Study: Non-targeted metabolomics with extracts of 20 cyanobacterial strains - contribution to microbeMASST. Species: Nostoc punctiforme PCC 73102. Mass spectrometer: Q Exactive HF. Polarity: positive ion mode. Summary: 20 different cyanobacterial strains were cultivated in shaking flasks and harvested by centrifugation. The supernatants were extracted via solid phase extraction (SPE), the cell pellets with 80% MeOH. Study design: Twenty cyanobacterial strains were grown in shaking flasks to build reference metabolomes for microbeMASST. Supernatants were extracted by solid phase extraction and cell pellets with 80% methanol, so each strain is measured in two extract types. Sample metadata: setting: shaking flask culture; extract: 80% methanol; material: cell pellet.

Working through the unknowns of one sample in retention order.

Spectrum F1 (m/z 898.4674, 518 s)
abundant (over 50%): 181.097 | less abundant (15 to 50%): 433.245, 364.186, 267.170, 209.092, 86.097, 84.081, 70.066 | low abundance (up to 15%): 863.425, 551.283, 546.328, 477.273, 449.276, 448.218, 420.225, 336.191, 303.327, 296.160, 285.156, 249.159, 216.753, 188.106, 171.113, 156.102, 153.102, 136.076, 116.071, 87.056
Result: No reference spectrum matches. No confident formula. By mass alone: 136.076 C8H10NO+, 87.056 C3H7N2O+, 86.097 C5H12N+, 84.081 C5H10N+, 70.066 C4H8N+. Possible markers: 86.097 (leucine or isoleucine immonium), 84.081 (lysine or pipecolate immonium), 70.066 (proline immonium).

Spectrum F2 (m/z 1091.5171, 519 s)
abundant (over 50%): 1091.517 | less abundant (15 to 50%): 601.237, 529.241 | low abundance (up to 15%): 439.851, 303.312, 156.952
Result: Best ion formula, uncertain: C51H76KN10O14+. This ion alone may not settle the call. (p = 0.70)

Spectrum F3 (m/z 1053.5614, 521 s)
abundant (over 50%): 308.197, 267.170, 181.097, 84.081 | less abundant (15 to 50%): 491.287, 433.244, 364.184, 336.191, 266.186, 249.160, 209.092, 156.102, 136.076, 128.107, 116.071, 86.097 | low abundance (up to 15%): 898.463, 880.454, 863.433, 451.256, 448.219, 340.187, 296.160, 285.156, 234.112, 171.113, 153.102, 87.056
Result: [M+H]+ of C51H76N10O14; a weak lead is Nostopeptolide 1052, CCC(C)C(NC(C)=O)C(=O)NC1COC(=O)C2CCCN2C(=O)C(Cc2ccc(O)cc2)NC(=O)C(CC(N)=O)NC(=O)CNC(=O)C(CC(C)C)NC(=O)CC(=O)C(CC(C)C)NC(=O)C2CC(C)CN2C1=O or something close to it. (p = 0.50).
Assigned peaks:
  84.081: C5H10N+
  86.097: C5H12N+
  87.056: C3H7N2O+
  116.071: C5H10NO2+
  128.107: C7H14NO+
  136.076: C8H10NO+
  153.102: C8H13N2O+
  156.102: C8H14NO2+
  171.113: C8H15N2O2+
  181.097: C9H13N2O2+
  209.092: C10H13N2O3+
  234.112: C13H16NO3+
  249.160: C14H21N2O2+
  266.186: C14H24N3O2+
  267.170: C14H23N2O3+
  308.197: C14H24N6O2+•
  336.191: C15H24N6O3+•
  340.187: C16H26N3O5+
  364.184: C13H26N5O7+
Chance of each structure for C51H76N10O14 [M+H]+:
  Nostopeptolide 1052, CCC(C)C(NC(C)=O)C(=O)NC1COC(=O)C2CCCN2C(=O)C(Cc2ccc(O)cc2)NC(=O)C(CC(N)=O)NC(=O)CNC(=O)C(CC(C)C)NC(=O)CC(=O)C(CC(C)C)NC(=O)C2CC(C)CN2C1=O (12%)
  none of these (88%)
